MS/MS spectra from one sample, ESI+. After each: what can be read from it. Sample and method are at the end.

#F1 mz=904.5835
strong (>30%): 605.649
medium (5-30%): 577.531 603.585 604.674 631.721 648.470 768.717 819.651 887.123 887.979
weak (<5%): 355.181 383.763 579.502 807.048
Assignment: Best ion formula, uncertain: C47H87NO13P+. It comes off at 78.0 min.

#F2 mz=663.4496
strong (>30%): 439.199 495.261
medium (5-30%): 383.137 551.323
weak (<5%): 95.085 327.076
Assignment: [M+H]+ of C42H63O4P; probably Tris(2,4-di-tert-butylphenyl)phosphate, CC(C)(C)c1ccc(OP(=O)(Oc2ccc(C(C)(C)C)cc2C(C)(C)C)Oc2ccc(C(C)(C)C)cc2C(C)(C)C)c(C(C)(C)C)c1 or a near isomer. Class: Organic phosphoric acids and derivatives. It comes off at 78.7 min.
Possible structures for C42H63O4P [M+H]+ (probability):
- Tris(2,4-di-tert-butylphenyl)phosphate, CC(C)(C)c1ccc(OP(=O)(Oc2ccc(C(C)(C)C)cc2C(C)(C)C)Oc2ccc(C(C)(C)C)cc2C(C)(C)C)c(C(C)(C)C)c1 43%
- tris(3,5-ditert-butylphenyl) phosphate, CC(C)(C)c1cc(OP(=O)(Oc2cc(C(C)(C)C)cc(C(C)(C)C)c2)Oc2cc(C(C)(C)C)cc(C(C)(C)C)c2)cc(C(C)(C)C)c1 3%
- none of these 54%
Fragment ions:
- 551.323 C34H48O4P+
- 495.261 C30H40O4P+
- 439.199 C26H32O4P+
- 383.137 C22H24O4P+

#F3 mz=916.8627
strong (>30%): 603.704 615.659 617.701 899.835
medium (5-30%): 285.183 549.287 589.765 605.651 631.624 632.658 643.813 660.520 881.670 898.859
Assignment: Best ion formula, uncertain: C59H114NO5+. It comes off at 73.0 min.

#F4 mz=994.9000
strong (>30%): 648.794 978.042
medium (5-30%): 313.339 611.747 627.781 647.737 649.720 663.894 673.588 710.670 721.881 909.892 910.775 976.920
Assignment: Best ion formula, uncertain: C65H118NO5+. What was isolated is the M+2 isotope of that ion. It comes off at 72.8 min.

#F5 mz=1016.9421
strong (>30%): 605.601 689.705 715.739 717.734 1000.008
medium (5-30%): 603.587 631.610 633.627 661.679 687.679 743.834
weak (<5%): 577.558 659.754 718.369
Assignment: Best ion formula, uncertain: C65H124NO6+. What was isolated is the M+2 isotope of that ion. It comes off at 74.6 min.

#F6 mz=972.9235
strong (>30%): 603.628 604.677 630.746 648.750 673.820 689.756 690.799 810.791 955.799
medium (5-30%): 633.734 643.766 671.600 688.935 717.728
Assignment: Composition C63H122NO5+; not identified further. A better scan would help confirm this. It comes off at 73.9 min.

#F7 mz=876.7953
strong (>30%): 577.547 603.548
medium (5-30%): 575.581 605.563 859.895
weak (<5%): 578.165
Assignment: Composition C55H106NO6+; not identified further. A better scan would help confirm this. It comes off at 78.7 min.

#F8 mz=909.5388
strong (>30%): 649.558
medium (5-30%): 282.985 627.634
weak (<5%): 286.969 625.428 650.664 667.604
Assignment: Best ion formula, uncertain: C49H82O13P+. A better scan would help confirm this. It comes off at 77.7 min.

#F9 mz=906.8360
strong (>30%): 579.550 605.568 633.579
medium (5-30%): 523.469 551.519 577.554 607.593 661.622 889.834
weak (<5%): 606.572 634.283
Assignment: Best ion formula, uncertain: C57H112NO6+. A better scan would help confirm this. It comes off at 71.6 min.
Fragment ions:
- 633.579 C41H77O4+
- 577.554 C38H73O3+
- 523.469 C33H63O4+

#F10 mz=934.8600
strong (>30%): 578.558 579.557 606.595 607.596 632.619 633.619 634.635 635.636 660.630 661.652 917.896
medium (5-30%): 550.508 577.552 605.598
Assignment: Best ion formula, uncertain: C59H114NO6+. What was isolated is the M+2 isotope of that ion. It comes off at 71.3 min.

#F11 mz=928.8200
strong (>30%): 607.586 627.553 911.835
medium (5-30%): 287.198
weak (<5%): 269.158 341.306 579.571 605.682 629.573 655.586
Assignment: Best ion formula, uncertain: C59H110NO6+. A better scan would help confirm this. It comes off at 70.4 min.
Fragment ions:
- 627.553 C38H75O6+
- 287.198 C19H27O2+

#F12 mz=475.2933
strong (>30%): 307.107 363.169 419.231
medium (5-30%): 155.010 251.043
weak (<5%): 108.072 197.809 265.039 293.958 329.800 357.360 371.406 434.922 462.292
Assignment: Best ion formula, uncertain: C28H44O4P+. The call may need more than this one scan. It comes off at 76.4 min.
Possible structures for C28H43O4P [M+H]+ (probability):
- bis(2,4-ditert-butylphenyl) hydrogen phosphate, CC(C)(C)c1ccc(OP(=O)(O)Oc2ccc(C(C)(C)C)cc2C(C)(C)C)c(C(C)(C)C)c1 25%
- bis(3,5-ditert-butyl-4-hydroxyphenyl)phosphinic acid, CC(C)(C)c1cc(P(=O)(O)c2cc(C(C)(C)C)c(O)c(C(C)(C)C)c2)cc(C(C)(C)C)c1O 4%
- CC(C)(C)c1cc(-c2cc(C(C)(C)C)cc(C(C)(C)C)c2OP(O)O)c(O)c(C(C)(C)C)c1 4%
- bis(3,5-ditert-butylphenyl) hydrogen phosphate, CC(C)(C)c1cc(OP(=O)(O)Oc2cc(C(C)(C)C)cc(C(C)(C)C)c2)cc(C(C)(C)C)c1 3%
- CC(C)(C)c1cc(OPOc2cc(C(C)(C)C)c(O)c(C(C)(C)C)c2)cc(C(C)(C)C)c1O (in silico) 3%
- none of these 61%
Fragment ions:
- 419.231 C24H36O4P+ loss of C4H8
- 363.169 C20H28O4P+
- 307.107 C16H20O4P+

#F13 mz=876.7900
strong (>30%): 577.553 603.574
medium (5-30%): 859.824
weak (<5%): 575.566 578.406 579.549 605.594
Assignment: Best ion formula, uncertain: C55H106NO6+. It comes off at 71.2 min.
Fragment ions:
- 577.553 C38H73O3+

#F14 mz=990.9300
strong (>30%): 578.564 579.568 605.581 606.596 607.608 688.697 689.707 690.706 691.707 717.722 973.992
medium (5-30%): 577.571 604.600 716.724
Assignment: Best ion formula, uncertain: C63H124NO6+. A better scan would help confirm this. It comes off at 73.6 min.

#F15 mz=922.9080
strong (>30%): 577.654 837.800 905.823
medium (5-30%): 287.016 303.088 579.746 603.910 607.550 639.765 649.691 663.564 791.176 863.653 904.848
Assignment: Best ion formula, uncertain: C59H120NO5+. A better scan would help confirm this. It comes off at 78.1 min.

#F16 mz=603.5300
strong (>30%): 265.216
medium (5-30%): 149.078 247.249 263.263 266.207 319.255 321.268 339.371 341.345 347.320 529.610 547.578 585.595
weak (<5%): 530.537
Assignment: Best ion formula, uncertain: C39H71O4+. It comes off at 76.4 min.

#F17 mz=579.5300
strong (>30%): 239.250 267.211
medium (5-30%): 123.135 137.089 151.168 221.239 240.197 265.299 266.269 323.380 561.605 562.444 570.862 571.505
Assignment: Composition C37H71O4+; not identified further. A better scan would help confirm this. It comes off at 73.9 min.

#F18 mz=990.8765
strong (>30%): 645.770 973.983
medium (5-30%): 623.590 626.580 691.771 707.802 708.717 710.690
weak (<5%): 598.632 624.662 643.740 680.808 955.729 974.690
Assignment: Best ion formula, uncertain: C65H116NO5+. This ion alone may not settle the call. It comes off at 71.4 min.

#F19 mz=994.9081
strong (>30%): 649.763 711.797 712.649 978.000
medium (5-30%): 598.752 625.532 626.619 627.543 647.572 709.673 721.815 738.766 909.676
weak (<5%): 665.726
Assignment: Best ion formula, uncertain: C63H121NNaO5+. This ion alone may not settle the call. It comes off at 74.1 min.

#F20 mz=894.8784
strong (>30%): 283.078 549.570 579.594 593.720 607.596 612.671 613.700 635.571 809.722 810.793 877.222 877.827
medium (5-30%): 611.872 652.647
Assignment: Best ion formula, uncertain: C57H116NO5+. It comes off at 77.8 min.

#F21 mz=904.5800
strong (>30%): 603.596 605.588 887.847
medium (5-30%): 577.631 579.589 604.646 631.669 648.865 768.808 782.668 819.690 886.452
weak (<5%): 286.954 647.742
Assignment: Best ion formula, uncertain: C47H87NO13P+. A better scan would help confirm this. It comes off at 76.9 min.
Fragment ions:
- 631.669 C44H87O+
- 605.588 C43H75N+•

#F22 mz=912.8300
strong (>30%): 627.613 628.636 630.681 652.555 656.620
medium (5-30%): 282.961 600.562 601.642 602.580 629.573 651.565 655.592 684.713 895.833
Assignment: Best ion formula, uncertain: C59H110NO5+. It comes off at 71.7 min.

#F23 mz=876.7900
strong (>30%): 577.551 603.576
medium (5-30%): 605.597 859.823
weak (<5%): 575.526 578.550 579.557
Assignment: C55H106NO6+; most likely C55H102O6 as [M+NH4]+. No structure assigned. Class: Glycerolipids. A better scan would help confirm this. It comes off at 72.4 min.
Fragment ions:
- 577.551 C38H73O3+

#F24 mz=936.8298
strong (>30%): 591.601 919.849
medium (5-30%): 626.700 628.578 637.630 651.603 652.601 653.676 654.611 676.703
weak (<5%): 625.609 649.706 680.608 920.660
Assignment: Best ion formula, uncertain: C61H110NO5+. It comes off at 70.4 min.
Fragment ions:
- 653.676 C43H89O3+
- 651.603 C45H79O2+
- 591.601 C40H79O2+

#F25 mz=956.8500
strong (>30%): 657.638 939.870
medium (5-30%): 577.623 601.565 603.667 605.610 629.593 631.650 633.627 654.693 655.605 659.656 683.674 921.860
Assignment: Best ion formula, uncertain: C61H112NO6+. What was isolated is the M+2 isotope of that ion. It comes off at 70.5 min.

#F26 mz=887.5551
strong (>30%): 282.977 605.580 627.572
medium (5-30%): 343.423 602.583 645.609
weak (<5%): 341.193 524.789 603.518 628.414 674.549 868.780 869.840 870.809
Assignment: Best ion formula, uncertain: C47H84O13P+. A better scan would help confirm this. It comes off at 76.8 min.
Fragment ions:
- 605.580 C40H77O3+
- 603.518 C35H71O7+

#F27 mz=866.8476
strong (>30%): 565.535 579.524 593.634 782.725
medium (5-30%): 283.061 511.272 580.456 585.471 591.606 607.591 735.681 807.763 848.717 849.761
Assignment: Best ion formula, uncertain: C55H112NO5+. Some main peaks are unassigned, so the spectrum may be mixed. It comes off at 75.6 min.

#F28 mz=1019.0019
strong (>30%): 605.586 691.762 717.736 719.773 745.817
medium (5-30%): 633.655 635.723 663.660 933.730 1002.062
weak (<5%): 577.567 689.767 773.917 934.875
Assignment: Best ion formula, uncertain: C66H132NO5+. It comes off at 76.0 min.

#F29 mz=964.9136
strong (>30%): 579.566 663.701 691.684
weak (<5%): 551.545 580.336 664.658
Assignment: Best ion formula, uncertain: C61H122NO6+. A better scan would help confirm this. It comes off at 77.3 min.

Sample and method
Organism: Homo sapiens
Mass spectrometer: LTQ Orbitrap Velos
Preparation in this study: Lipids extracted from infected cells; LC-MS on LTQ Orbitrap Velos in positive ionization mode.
This injection: dose: MOI 5; strain: 2B4; material: cells; treatment: icSARS-CoV delta ORF6 mutant infection; time: 60 h post-infection; method: lipidomics, positive ionization, LTQ Orbitrap Velos
Dataset: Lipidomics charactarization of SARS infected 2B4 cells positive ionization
